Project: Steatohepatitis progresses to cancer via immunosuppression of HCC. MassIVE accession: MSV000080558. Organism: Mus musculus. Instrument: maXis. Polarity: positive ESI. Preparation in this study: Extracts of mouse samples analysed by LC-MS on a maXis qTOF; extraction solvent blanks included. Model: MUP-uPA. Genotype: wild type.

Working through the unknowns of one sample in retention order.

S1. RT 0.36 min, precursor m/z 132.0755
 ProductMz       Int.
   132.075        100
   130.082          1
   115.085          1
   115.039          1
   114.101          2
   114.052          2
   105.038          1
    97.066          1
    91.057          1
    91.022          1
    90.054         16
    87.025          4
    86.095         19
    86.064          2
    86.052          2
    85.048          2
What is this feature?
Composition C4H10N3O2+; not identified further.

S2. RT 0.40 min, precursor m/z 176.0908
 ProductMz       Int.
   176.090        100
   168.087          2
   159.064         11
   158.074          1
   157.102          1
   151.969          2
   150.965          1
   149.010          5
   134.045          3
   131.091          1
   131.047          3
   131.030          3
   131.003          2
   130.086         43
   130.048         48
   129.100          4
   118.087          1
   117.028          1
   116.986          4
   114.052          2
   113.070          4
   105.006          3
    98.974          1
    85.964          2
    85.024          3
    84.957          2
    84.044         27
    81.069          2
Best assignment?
[M+H]+ of C7H13NO4, probably Poly(gamma-ethyl L-glutamate), CCOC(=O)CCC(N)C(=O)O. Likely class: Carboxylic acids and derivatives.
Peak formulas, by exact mass: m/z 176.090 C7H14NO4+ (precursor); m/z 159.064 C7H11O4+ (NH3 lost); m/z 134.045 C4H8NO4+ (C3H6 lost); m/z 130.086 C6H12NO2+ (CH2O2 lost); m/z 130.048 C5H8NO3+ (C2H6O lost); m/z 84.044 C4H6NO+ (C3H8O3 lost)
Possible structures for C7H13NO4 [M+H]+ (probability): Poly(gamma-ethyl L-glutamate), CCOC(=O)CCC(N)C(=O)O 73%; something else 27%

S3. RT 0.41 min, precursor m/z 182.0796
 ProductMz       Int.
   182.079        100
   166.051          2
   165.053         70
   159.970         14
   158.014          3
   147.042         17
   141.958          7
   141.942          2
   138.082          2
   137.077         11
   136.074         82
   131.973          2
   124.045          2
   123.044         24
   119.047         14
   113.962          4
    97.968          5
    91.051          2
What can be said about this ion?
[M+H]+ of C9H11NO3, probably Tyrosine, NC(Cc1ccc(O)cc1)C(=O)O. Likely class: Carboxylic acids and derivatives.
Peak formulas, by exact mass: m/z 182.079 C9H12NO3+ (precursor); m/z 165.053 C9H9O3+ (NH3 lost); m/z 147.042 C9H7O2+ (H2O + NH3 lost); m/z 136.074 C8H10NO+ tyrosine immonium; m/z 123.044 C7H7O2+ (C2H5NO lost); m/z 119.047 C8H7O+ (CH5NO2 lost)
Possible structures for C9H11NO3 [M+H]+ (probability): Tyrosine, NC(Cc1ccc(O)cc1)C(=O)O 88%; something else 12%

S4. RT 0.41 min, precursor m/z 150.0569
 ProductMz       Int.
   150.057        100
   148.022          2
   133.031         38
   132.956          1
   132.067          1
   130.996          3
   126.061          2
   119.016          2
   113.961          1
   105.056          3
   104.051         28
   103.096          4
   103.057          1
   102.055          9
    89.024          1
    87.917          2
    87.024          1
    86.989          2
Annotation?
[M+H]+ of C5H11NO2S, probably Methionine, CSCCC(N)C(=O)O. Likely class: Carboxylic acids and derivatives.
Peak formulas, by exact mass: m/z 150.057 C5H12NO2S+ (precursor); m/z 133.031 C5H9O2S+ (NH3 lost); m/z 119.016 C4H7O2S+ (CH5N lost); m/z 104.051 C4H10NS+ (CH2O2 lost); m/z 102.055 C4H8NO2+ (CH4S lost)
Possible structures for C5H11NO2S [M+H]+ (probability): Methionine, CSCCC(N)C(=O)O 89%; something else 11%

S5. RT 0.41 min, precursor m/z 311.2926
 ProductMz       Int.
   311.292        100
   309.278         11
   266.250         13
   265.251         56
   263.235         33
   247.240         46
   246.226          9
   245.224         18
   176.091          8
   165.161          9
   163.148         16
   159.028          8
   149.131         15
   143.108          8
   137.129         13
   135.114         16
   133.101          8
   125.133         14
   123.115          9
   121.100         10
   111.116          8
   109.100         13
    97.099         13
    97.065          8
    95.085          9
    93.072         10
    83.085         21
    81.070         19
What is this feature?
Likely formula C20H38O2 ([M+H]+, ion C20H39O2+). Likely class: Fatty Acyls.
Peak formulas, by exact mass: m/z 311.292 C20H39O2+ (precursor); m/z 265.251 C18H33O+ (C2H6O lost); m/z 263.235 C18H31O+ (C2H8O lost); m/z 247.240 C18H31+ (C2H8O2 lost); m/z 245.224 C18H29+ (C2H10O2 lost); m/z 165.161 C12H21+; m/z 163.148 C12H19+; m/z 149.131 C11H17+; m/z 133.101 C10H13+; m/z 125.133 C9H17+; m/z 123.115 C9H15+; m/z 121.100 C9H13+; m/z 111.116 C8H15+; m/z 109.100 C8H13+; m/z 97.099 C7H13+; m/z 97.065 C6H9O+; m/z 95.085 C7H11+; m/z 83.085 C6H11+; m/z 81.070 C6H9+

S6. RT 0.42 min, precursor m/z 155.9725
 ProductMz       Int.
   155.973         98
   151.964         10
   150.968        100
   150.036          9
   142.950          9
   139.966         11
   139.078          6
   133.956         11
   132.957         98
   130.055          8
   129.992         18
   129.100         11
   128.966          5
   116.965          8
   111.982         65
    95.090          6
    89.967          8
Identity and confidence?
Likely inorganic or metal-containing ion.

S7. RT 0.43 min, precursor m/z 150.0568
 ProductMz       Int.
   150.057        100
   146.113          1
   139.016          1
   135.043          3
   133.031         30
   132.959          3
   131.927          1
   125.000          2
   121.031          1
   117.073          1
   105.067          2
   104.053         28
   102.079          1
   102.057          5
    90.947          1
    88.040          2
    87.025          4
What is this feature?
[M+H]+ of C5H11NO2S, probably Methionine, CSCCC(N)C(=O)O. Likely class: Carboxylic acids and derivatives.
Peak formulas, by exact mass: m/z 150.057 C5H12NO2S+ (precursor); m/z 133.031 C5H9O2S+ (NH3 lost); m/z 121.031 C4H9O2S+ (CH3N lost); m/z 104.053 C4H10NS+ (CH2O2 lost); m/z 88.040 C3H6NO2+ (C2H6S lost); m/z 87.025 C4H7S+ (CH5NO2 lost)
Possible structures for C5H11NO2S [M+H]+ (probability): Methionine, CSCCC(N)C(=O)O 88%; something else 12%

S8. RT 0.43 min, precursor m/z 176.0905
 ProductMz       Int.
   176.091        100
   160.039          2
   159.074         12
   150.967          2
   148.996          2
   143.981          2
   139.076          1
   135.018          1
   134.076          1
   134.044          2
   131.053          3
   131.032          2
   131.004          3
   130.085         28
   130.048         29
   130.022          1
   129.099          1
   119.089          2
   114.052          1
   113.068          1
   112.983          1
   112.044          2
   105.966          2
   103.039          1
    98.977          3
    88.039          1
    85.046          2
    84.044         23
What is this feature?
[M+H]+ of C7H13NO4; best candidate, uncertain: Poly(gamma-ethyl L-glutamate), CCOC(=O)CCC(N)C(=O)O. Likely class: Carboxylic acids and derivatives. This scan alone may not settle the call.
Peak formulas, by exact mass: m/z 176.091 C7H14NO4+ (precursor); m/z 134.044 C4H8NO4+ (C3H6 lost); m/z 131.032 C5H7O4+ (C2H7N lost); m/z 130.085 C6H12NO2+ (CH2O2 lost); m/z 130.048 C5H8NO3+ (C2H6O lost); m/z 103.039 C4H7O3+ (C3H7NO lost); m/z 88.039 C3H6NO2+ (C4H8O2 lost); m/z 84.044 C4H6NO+ (C3H8O3 lost)
Possible structures for C7H13NO4 [M+H]+ (probability): Poly(gamma-ethyl L-glutamate), CCOC(=O)CCC(N)C(=O)O 54%; 2-(ethylamino)pentanedioic acid, CCNC(CCC(=O)O)C(=O)O 4%; 4-amino-5-ethoxy-5-oxopentanoic acid, CCOC(=O)C(N)CCC(=O)O 3%; something else 39%

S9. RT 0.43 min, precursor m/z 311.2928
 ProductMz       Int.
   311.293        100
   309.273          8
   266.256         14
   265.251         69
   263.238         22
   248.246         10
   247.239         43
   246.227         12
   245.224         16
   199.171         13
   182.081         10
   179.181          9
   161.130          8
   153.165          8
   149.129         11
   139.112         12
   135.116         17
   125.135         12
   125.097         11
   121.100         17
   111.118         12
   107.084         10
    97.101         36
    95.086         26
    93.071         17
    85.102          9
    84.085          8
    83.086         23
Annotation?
Likely formula C20H38O2 ([M+H]+, ion C20H39O2+). Likely class: Fatty Acyls.
Peak formulas, by exact mass: m/z 311.293 C20H39O2+ (precursor); m/z 265.251 C18H33O+ (C2H6O lost); m/z 247.239 C18H31+ (C2H8O2 lost); m/z 245.224 C18H29+ (C2H10O2 lost); m/z 161.130 C12H17+; m/z 139.112 C9H15O+; m/z 135.116 C10H15+; m/z 125.097 C8H13O+; m/z 121.100 C9H13+; m/z 107.084 C8H11+; m/z 97.101 C7H13+; m/z 95.086 C7H11+; m/z 93.071 C7H9+; m/z 85.102 C6H13+; m/z 83.086 C6H11+

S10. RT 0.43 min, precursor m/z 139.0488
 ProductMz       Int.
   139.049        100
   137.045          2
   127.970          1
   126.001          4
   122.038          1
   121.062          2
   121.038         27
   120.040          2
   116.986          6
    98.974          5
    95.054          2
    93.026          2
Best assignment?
Likely formula C6H6N2O2 ([M+H]+, ion C6H7N2O2+). This scan alone may not settle the call.
Peak formulas, by exact mass: m/z 121.038 C6H5N2O+ (H2O lost)
Possible structures for C6H6N2O2 [M+H]+ (probability): Urocanic acid, O=C(O)C=Cc1cnc[nH]1 32%; something else 68%

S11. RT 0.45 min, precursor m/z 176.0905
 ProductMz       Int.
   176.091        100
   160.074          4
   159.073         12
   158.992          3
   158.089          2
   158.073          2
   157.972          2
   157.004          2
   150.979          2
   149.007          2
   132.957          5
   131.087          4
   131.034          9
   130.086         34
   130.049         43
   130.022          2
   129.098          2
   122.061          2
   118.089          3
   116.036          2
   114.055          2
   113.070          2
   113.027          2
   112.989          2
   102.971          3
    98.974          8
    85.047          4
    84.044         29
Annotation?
[M+H]+ of C7H13NO4; best candidate, uncertain: Poly(gamma-ethyl L-glutamate), CCOC(=O)CCC(N)C(=O)O. Likely class: Carboxylic acids and derivatives. This scan alone may not settle the call.
Peak formulas, by exact mass: m/z 176.091 C7H14NO4+ (precursor); m/z 131.034 C5H7O4+ (C2H7N lost); m/z 130.086 C6H12NO2+ (CH2O2 lost); m/z 130.049 C5H8NO3+ (C2H6O lost); m/z 122.061 C7H8NO+ (3 H2O lost); m/z 114.055 C5H8NO2+ (C2H6O2 lost); m/z 84.044 C4H6NO+ (C3H8O3 lost)
Possible structures for C7H13NO4 [M+H]+ (probability): Poly(gamma-ethyl L-glutamate), CCOC(=O)CCC(N)C(=O)O 54%; 2-(ethylamino)pentanedioic acid, CCNC(CCC(=O)O)C(=O)O 4%; 4-amino-5-ethoxy-5-oxopentanoic acid, CCOC(=O)C(N)CCC(=O)O 3%; something else 39%

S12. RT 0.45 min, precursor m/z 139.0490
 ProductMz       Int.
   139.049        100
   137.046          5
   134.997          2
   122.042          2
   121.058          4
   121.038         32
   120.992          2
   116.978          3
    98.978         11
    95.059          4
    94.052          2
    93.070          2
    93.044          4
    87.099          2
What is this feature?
Likely formula C6H6N2O2 ([M+H]+, ion C6H7N2O2+). This scan alone may not settle the call.
Peak formulas, by exact mass: m/z 121.038 C6H5N2O+ (H2O lost); m/z 95.059 C5H7N2+ (CO2 lost); m/z 93.044 C5H5N2+ (CH2O2 lost)
Possible structures for C6H6N2O2 [M+H]+ (probability): Urocanic acid, O=C(O)C=Cc1cnc[nH]1 32%; something else 68%

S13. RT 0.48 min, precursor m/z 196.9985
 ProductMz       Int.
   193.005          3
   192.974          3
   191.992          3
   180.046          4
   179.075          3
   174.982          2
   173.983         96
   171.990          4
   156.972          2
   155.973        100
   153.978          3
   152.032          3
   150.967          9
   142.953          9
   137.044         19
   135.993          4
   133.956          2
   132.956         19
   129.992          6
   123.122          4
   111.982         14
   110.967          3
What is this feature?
Likely inorganic or metal-containing ion.

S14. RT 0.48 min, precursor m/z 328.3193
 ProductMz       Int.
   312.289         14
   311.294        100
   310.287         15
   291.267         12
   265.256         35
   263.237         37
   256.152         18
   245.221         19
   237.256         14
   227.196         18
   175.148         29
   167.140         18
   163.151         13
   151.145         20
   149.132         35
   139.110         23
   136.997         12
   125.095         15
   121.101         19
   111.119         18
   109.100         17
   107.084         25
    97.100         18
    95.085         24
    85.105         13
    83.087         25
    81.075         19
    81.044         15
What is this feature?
Ion formula probably C20H42NO2+.
Peak formulas, by exact mass: m/z 312.289 C19H38NO2+ (CH4 lost); m/z 311.294 C20H39O2+ (NH3 lost); m/z 237.256 C17H33+ (C3H9NO2 lost); m/z 175.148 C13H19+; m/z 167.140 C11H19O+; m/z 151.145 C11H19+; m/z 149.132 C11H17+; m/z 139.110 C9H15O+; m/z 125.095 C8H13O+; m/z 121.101 C9H13+; m/z 109.100 C8H13+; m/z 107.084 C8H11+; m/z 97.100 C7H13+; m/z 95.085 C7H11+

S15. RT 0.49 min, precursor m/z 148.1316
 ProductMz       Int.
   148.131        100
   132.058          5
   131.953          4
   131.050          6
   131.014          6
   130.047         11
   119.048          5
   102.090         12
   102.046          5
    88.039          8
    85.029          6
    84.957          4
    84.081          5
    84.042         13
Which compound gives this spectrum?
Ion formula probably C7H18NO2+. This scan alone may not settle the call.
